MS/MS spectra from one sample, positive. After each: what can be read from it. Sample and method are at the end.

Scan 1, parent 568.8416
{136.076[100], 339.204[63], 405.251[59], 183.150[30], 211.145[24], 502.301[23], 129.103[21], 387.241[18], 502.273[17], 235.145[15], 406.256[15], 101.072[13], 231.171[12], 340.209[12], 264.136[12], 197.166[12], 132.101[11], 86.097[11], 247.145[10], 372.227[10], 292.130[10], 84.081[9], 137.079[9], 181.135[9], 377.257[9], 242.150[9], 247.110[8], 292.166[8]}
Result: By mass alone: 136.076 C8H10NO+, 129.103 C6H13N2O+, 101.072 C4H9N2O+, 86.097 C5H12N+, 84.081 C5H10N+. Often a marker: 136.076 (tyrosine immonium); isomers are possible. RT 259 s.

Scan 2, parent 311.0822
{156.077[100] <C6H10N3O2+>, 108.044[32] <C6H6NO+>, 156.012[32] <C6H6NO2S+>, 311.082[16] <precursor>, 92.050[11] <C6H6N+>, 173.059[11], 154.062[9] <C6H8N3O2+>, 245.104[9] <C12H13N4O2+ (loss of H2O2S)>, 218.025[7], 141.053[6], 155.070[5] <C8H11O3+>, 230.080[5], 157.080[4], 157.050[4], 127.050[3], 165.008[3], 126.067[3], 183.020[3], 157.016[2]}
Result: [M+H]+ of C12H14N4O4S, probably Sulfadimethoxine, COc1cc(NS(=O)(=O)c2ccc(N)cc2)nc(OC)n1. Likely class: Benzene and substituted derivatives. RT 260 s.
Chance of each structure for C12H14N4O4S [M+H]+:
- 0.78 Sulfadimethoxine, COc1cc(NS(=O)(=O)c2ccc(N)cc2)nc(OC)n1
- 0.09 sulphamoprine, COc1cc(OC)nc(NS(=O)(=O)c2ccc(N)cc2)n1
- 0.05 Sulfadoxine, COc1ncnc(NS(=O)(=O)c2ccc(N)cc2)c1OC
- 0.08 other

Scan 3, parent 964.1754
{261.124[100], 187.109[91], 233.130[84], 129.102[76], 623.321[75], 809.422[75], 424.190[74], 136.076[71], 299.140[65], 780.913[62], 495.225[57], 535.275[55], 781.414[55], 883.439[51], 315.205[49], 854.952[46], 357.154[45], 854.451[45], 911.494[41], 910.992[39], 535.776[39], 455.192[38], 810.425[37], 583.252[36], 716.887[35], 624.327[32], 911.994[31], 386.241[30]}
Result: By mass alone: 136.076 C8H10NO+, 129.102 C6H13N2O+. Often a marker: 136.076 (tyrosine immonium); isomers are possible. RT 261 s.

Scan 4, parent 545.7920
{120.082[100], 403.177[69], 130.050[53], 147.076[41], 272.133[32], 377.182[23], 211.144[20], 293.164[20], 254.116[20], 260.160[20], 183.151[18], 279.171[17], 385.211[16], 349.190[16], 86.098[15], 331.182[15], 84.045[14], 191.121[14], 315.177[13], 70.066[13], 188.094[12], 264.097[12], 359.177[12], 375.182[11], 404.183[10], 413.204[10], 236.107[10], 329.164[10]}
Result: By mass alone: 147.076 C5H11N2O3+, 130.050 C5H8NO3+, 84.045 C4H6NO+, 70.066 C4H8N+. RT 264 s.

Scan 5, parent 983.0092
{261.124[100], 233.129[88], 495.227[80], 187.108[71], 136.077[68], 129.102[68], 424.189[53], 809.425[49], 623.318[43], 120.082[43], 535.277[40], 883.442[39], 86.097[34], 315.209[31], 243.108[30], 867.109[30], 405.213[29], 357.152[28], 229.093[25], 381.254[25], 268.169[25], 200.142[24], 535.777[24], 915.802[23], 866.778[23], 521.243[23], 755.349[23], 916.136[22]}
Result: By mass alone: 120.082 C8H10N+, 86.097 C5H12N+. Often a marker: 120.082 (phenylalanine immonium), 86.097 (leucine or isoleucine immonium); isomers are possible. RT 265 s.

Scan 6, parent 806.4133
{491.253[100], 806.411[75] <precursor>, 227.104[64], 326.172[56], 169.098[32], 492.260[24], 120.080[22] <C8H10N+>, 542.267[22], 641.329[21], 141.104[19], 265.155[15] <C14H21N2O3+>, 638.320[14], 199.108[14] <C9H15N2O3+>, 228.108[11], 233.128[11] <C13H17N2O2+>, 473.242[11], 316.171[11], 374.171[10], 245.130[10], 261.126[10], 217.135[10], 613.340[9], 298.168[8], 735.381[8], 129.103[8] <C6H13N2O+>, 642.331[8], 413.219[7], 327.178[6]}
Result: Likely CC(N)C(=O)N1CCCC1C(=O)NC(Cc1ccccc1)C(=O)N1CCCC1C(=O)NC(CCC(=O)O)C(=O)NC(C(=O)NC(Cc1ccccc1)C(=O)O)C(C)C or a close isomer (C41H55N7O10, [M+H]+). Likely class: Carboxylic acids and derivatives. RT 269 s.
Chance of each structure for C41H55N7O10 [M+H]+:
- 0.73 CC(N)C(=O)N1CCCC1C(=O)NC(Cc1ccccc1)C(=O)N1CCCC1C(=O)NC(CCC(=O)O)C(=O)NC(C(=O)NC(Cc1ccccc1)C(=O)O)C(C)C
- 0.27 other

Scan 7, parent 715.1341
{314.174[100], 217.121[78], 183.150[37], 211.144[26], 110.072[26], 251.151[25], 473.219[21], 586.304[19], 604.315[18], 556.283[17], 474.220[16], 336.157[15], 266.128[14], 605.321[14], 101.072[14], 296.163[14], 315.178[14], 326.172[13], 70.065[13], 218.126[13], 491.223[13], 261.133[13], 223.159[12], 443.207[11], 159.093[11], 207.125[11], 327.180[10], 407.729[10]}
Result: By mass alone: 101.072 C4H9N2O+, 70.065 C4H8N+. RT 280 s.

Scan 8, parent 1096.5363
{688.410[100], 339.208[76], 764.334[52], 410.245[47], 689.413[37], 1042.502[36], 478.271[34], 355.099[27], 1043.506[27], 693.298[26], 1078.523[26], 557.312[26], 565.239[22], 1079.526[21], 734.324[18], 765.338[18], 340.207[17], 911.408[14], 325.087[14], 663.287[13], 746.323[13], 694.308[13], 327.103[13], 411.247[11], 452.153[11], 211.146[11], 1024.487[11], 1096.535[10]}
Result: Precursor loses H2O to 1078.523, 3 H2O to 1042.502. RT 283 s.

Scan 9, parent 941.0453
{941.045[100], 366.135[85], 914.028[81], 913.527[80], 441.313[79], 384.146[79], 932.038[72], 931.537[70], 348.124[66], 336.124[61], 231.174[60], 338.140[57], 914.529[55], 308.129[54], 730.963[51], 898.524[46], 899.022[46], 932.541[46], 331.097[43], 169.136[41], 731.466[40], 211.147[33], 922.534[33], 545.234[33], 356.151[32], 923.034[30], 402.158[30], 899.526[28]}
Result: Precursor loses H2O to 923.034. RT 286 s.

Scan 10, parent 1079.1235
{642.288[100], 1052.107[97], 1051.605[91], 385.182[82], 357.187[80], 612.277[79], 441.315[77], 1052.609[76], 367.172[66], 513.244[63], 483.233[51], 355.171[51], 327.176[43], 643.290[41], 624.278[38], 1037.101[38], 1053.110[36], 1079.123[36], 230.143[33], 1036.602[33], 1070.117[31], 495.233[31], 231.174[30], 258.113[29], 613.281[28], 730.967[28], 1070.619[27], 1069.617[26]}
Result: Precursor loses HCN to 1052.107. RT 293 s.

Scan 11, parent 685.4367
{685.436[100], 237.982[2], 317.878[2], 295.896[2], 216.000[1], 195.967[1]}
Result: Ion formula probably C42H63NaO4P+. Another ion of the same compound would help confirm this. RT 702 s.

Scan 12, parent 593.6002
{310.311[100] <C20H40NO+>, 327.338[29] <C20H43N2O+>, 309.327[23] <C20H41N2+>, 311.314[23], 135.002[15], 260.954[5], 328.340[5], 368.956[5]}
Result: Likely CCCCCCCCCCCCCCCCCC(=O)NCCNC(=O)CCCCCCCCCCCCCCCCC or a close isomer (C38H76N2O2, [M+H]+). Likely class: Fatty Acyls. RT 707 s.
Chance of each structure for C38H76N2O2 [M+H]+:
- 0.75 CCCCCCCCCCCCCCCCCC(=O)NCCNC(=O)CCCCCCCCCCCCCCCCC
- 0.25 other

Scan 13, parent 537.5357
{282.280[100] <C18H36NO+>, 283.283[21], 299.307[15] <C18H39N2O+>, 281.296[14] <C18H37N2+>, 300.310[3], 537.540[3] <precursor>}
Result: Tentatively N-[2-(hexadecanoylamino)ethyl]hexadecanamide, CCCCCCCCCCCCCCCC(=O)NCCNC(=O)CCCCCCCCCCCCCCC or a related isomer (C34H68N2O2, [M+H]+). Likely class: Fatty Acyls. RT 715 s.
Chance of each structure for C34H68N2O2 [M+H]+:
- 0.68 N-[2-(hexadecanoylamino)ethyl]hexadecanamide, CCCCCCCCCCCCCCCC(=O)NCCNC(=O)CCCCCCCCCCCCCCC
- 0.32 other

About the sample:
Source given for the study: food metagenome
Acquired on: maXis
Method: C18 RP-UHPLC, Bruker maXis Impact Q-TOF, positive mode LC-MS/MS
Material: food and beverage
Extract: ethanol
Study: Global Foodomics dataset 3500
Tags: food
